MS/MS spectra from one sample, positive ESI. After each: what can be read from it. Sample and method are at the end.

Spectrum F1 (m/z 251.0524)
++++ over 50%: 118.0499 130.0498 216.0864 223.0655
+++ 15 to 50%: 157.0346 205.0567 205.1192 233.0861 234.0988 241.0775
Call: By mass alone: 130.0498 C5H8NO3+, 118.0499 C4H8NO3+. No confident formula. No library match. It comes off at 95 s.

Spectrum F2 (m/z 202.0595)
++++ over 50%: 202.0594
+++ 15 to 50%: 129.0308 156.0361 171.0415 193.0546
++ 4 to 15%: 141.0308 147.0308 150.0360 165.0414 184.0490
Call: Mass differences fit H2O to 184.0490. No confident formula. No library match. It comes off at 96 s.

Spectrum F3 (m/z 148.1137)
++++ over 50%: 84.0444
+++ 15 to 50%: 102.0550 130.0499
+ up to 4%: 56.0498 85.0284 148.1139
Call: No confident formula. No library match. It comes off at 97 s.

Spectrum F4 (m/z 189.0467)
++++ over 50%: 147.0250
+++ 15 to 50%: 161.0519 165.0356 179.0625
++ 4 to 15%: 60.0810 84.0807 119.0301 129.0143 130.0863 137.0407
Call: Mass differences fit CO to 161.0519. No confident formula. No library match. It comes off at 101 s.

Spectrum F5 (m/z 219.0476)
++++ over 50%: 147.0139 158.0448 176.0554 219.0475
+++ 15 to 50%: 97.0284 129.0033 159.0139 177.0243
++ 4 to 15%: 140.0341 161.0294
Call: By mass alone: 140.0341 C6H6NO3+. No confident formula. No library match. It comes off at 102 s.

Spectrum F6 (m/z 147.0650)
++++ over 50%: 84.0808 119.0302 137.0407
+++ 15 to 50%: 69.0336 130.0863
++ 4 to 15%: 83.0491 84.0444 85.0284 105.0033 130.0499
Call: Mass differences fit CH2O2 + H2O to 83.0491. By mass alone: 85.0284 C4H5O2+, 84.0808 C5H10N+, 84.0444 C4H6NO+, 83.0491 C5H7O+, 69.0336 C4H5O+. Often a marker: 84.0808 (lysine or pipecolate immonium); isomers are possible. No confident formula. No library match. It comes off at 102 s.

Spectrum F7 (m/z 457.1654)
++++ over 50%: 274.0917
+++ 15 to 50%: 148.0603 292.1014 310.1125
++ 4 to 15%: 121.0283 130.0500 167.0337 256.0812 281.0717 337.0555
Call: By mass alone: 148.0603 C5H10NO4+, 130.0500 C5H8NO3+. No confident formula. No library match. It comes off at 103 s.

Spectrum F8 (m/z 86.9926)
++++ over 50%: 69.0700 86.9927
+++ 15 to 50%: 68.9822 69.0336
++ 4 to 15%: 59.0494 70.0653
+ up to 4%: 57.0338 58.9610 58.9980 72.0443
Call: Mass differences fit H2O to 68.9822. No confident formula. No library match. It comes off at 104 s.

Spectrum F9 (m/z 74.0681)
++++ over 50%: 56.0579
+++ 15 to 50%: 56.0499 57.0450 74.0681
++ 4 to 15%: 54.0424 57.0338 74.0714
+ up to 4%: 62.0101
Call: Composition C4H9O+; not identified further. What was isolated is the M+1 isotope of that ion. It comes off at 104 s.

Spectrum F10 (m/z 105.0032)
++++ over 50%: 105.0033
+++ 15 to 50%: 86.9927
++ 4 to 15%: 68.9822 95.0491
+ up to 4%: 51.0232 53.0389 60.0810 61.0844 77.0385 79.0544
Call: Mass differences fit H2O to 86.9927, 2 H2O to 68.9822. No confident formula. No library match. It comes off at 104 s.

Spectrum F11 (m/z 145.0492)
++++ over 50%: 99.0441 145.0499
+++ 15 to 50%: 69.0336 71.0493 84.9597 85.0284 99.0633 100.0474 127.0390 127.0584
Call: Composition C6H9O4+; not identified further. It comes off at 105 s.

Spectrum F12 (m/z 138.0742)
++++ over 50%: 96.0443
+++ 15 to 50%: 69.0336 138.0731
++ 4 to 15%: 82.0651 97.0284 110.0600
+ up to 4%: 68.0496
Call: Tentative composition C7H9N2O+. What was isolated is the M+1 isotope of that ion. It comes off at 105 s.

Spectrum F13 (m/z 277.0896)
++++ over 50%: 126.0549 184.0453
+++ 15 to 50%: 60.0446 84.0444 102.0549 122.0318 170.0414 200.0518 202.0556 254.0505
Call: By mass alone: 126.0549 C6H8NO2+, 102.0549 C4H8NO2+, 84.0444 C4H6NO+, 60.0446 C2H6NO+. Often a marker: 84.0444 (glutamate or glutamine fragment); isomers are possible. No confident formula. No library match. It comes off at 106 s.

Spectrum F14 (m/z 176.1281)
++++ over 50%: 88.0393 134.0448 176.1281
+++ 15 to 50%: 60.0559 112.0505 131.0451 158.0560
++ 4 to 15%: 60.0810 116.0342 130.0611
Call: C8H18NO3+; most likely C8H17NO3 as [M+H]+. No structure assigned. It comes off at 106 s.

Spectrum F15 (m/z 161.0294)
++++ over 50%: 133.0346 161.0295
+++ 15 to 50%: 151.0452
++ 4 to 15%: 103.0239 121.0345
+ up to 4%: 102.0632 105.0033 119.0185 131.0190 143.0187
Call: Probably not a sample metabolite as such: magnesium adduct ion, MgC4H9O5+. It comes off at 106 s.

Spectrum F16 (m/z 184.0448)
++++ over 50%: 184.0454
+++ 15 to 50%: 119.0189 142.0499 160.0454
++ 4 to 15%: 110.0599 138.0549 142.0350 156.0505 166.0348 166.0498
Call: Mass differences fit H2O to 166.0348, CO to 156.0505, C2H2O to 142.0350. No confident formula. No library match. It comes off at 107 s.

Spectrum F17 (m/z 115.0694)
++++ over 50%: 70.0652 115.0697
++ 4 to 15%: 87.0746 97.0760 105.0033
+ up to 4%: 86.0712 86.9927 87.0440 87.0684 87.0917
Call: Tentative composition C4H8N3O+. What was isolated is the M+1 isotope of that ion. It comes off at 107 s.

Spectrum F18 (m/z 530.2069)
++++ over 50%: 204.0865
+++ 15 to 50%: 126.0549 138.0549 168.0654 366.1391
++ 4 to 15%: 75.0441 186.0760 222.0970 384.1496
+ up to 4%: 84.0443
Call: Tentatively globo-H, CC(=O)NC1C(O)OC(CO)C(O)C1OC1OC(CO)C(O)C(O)C1OC1OC(C)C(O)C(O)C1O or a related isomer (C20H35NO15, [M+H]+). Class: Organooxygen compounds. It comes off at 107 s.
Annotated peaks: 384.1496 = C14H26NO11+; 366.1391 = C14H24NO10+; 222.0970 = C8H16NO6+; 204.0865 = C8H14NO5+; 186.0760 = C8H12NO4+; 168.0654 = C8H10NO3+; 138.0549 = C7H8NO2+; 126.0549 = C6H8NO2+; 75.0441 = C3H7O2+
Ranked candidates for C20H35NO15 [M+H]+: Glycan Le-X Trisaccharide, CC(=O)NC1C(O)OC(CO)C(OC2OC(CO)C(O)C(O)C2O)C1OC1OC(C)C(O)C(O)C1O: 0.10; globo-H, CC(=O)NC1C(O)OC(CO)C(O)C1OC1OC(CO)C(O)C(O)C1OC1OC(C)C(O)C(O)C1O: 0.07; Lewis X Trisaccharide, CC(=O)NC(C=O)C(OC1OC(C)C(O)C(O)C1O)C(OC1OC(CO)C(O)C(O)C1O)C(O)CO: 0.05; Glycan Le-A Trisaccharide, CC(=O)NC1C(O)OC(CO)C(OC2OC(C)C(O)C(O)C2O)C1OC1OC(CO)C(O)C(O)C1O: 0.04; CC(=O)NC(C=O)C(OC1OC(CO)C(O)C(O)C1O)C(OC1OC(C)C(O)C(O)C1O)C(O)CO: 0.03; none of these: 0.71

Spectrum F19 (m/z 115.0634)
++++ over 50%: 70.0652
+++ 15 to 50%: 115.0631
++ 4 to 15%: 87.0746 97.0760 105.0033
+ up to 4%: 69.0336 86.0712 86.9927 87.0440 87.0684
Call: By mass alone: 70.0652 C4H8N+. Often a marker: 70.0652 (proline immonium); isomers are possible. No confident formula. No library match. It comes off at 107 s.

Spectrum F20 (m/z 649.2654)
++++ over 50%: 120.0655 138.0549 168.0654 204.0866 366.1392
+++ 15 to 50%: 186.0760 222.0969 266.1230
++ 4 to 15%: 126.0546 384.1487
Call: By mass alone: 168.0654 C8H10NO3+, 138.0549 C7H8NO2+, 126.0546 C6H8NO2+, 120.0655 C4H10NO3+. No confident formula. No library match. It comes off at 109 s.

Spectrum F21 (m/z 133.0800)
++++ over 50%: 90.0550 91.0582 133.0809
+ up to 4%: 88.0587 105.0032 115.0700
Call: Composition C4H10N3O2+; not identified further. What was isolated is the M+1 isotope of that ion. It comes off at 112 s.

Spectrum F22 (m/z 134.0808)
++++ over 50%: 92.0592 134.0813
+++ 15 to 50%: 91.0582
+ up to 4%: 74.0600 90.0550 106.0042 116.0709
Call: Composition C5H12NO3+; not identified further. This scan alone may not settle the call. Some main peaks are unassigned, so the spectrum may be mixed. It comes off at 112 s.

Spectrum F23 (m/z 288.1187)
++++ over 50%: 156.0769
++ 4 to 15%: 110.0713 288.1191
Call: C11H18N3O6+; most likely C11H17N3O6 as [M+H]+. No structure assigned. It comes off at 113 s.
Annotated peaks: 288.1191 = precursor; 156.0769 = C6H10N3O2+; 110.0713 = C5H8N3+
Ranked candidates for C11H17N3O6 [M+H]+: n-ribosylhistidine, NC(Cc1cn(C2OC(CO)C(O)C2O)cn1)C(=O)O: 0.22; none of these: 0.78

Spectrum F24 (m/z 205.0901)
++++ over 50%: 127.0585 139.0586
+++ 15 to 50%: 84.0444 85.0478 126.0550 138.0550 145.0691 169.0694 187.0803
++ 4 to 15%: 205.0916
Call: Composition C8H14NO5+; not identified further. What was isolated is the M+1 isotope of that ion. It comes off at 114 s.

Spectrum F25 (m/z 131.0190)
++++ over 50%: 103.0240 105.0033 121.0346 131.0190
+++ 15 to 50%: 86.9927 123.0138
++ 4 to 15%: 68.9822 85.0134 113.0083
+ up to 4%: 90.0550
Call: Probably not a sample metabolite as such: magnesium adduct ion, MgC3H7O4+. It comes off at 114 s.

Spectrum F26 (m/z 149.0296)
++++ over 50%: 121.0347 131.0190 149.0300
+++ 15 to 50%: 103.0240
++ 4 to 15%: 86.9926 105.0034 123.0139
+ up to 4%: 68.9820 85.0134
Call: Probably not a sample metabolite as such: magnesium adduct ion, MgC3H9O5+. It comes off at 114 s.

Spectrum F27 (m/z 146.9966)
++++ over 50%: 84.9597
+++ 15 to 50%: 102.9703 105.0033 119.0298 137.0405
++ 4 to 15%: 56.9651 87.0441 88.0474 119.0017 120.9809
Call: Mass differences fit CO to 119.0017. No confident formula. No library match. It comes off at 115 s.

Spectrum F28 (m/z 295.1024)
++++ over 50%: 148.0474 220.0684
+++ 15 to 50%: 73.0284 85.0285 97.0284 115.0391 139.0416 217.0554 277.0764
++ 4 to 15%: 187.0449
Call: Tentative composition C11H19O9+. It comes off at 116 s.

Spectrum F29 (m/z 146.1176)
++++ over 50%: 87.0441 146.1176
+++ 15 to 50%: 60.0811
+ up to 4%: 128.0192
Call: [M]+ of C7H16NO2; best candidate, uncertain: Deoxycarnitine, C[N+](C)(C)CCCC(=O)O. It comes off at 117 s.
Annotated peaks: 146.1176 = precursor; 87.0441 = C4H7O2+ loss of C3H9N; 60.0811 = C3H10N+ loss of C4H6O2
Ranked candidates for C7H16NO2 [M]+: Deoxycarnitine, C[N+](C)(C)CCCC(=O)O: 0.67; Acetylcholine, CC(=O)OCC[N+](C)(C)C: 0.16; none of these: 0.17

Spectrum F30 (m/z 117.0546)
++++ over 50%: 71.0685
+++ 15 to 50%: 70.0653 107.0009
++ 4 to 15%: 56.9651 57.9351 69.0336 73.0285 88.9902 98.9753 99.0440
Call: By mass alone: 73.0285 C3H5O2+, 69.0336 C4H5O+. No confident formula. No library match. It comes off at 117 s.

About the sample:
Sample origin: Homo sapiens
Preparation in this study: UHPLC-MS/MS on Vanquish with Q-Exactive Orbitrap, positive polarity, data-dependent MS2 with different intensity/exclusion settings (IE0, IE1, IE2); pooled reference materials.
This injection: method: LC-MS/MS positive, data-dependent MS2 setting IE1; material: meconium
Study: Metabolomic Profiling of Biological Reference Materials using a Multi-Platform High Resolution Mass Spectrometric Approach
